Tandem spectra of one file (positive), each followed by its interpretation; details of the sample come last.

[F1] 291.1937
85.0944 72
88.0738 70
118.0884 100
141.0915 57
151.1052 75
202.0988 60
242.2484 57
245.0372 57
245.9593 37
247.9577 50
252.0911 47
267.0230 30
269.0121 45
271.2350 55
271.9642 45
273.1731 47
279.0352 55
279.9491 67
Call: Best ion formula, uncertain: C18H27O3+. This scan alone may not settle the call. Retention 5.4 min.

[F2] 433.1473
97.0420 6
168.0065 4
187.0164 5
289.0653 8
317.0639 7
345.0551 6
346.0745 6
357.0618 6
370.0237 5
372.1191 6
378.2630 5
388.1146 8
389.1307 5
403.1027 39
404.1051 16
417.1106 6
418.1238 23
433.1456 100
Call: Ion C22H25O9+, likely [M+H]+ of C22H24O9; structure open. Class: Flavonoids. This scan alone may not settle the call. Retention 5.5 min.
Annotated peaks: 317.0639 = C16H13O7+; 403.1027 = C20H19O9+ loss of C2H6; 433.1456 = C22H25O9+ precursor

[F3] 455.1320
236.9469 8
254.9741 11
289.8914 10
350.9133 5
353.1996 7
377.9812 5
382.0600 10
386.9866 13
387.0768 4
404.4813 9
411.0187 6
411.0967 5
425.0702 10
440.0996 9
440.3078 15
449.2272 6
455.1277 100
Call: Best ion formula, uncertain: C22H24NaO9+. This scan alone may not settle the call. Retention 5.5 min.

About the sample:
Species: Citrus sinensis
Acquired on: maXis 4G
Study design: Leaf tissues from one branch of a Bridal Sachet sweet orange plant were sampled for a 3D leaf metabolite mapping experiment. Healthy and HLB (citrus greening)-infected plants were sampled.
This injection: material: leaf; extract: ethanol (100%)
Data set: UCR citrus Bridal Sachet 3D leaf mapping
Keywords: citrus, orange, HLB, greening, leaf
MassIVE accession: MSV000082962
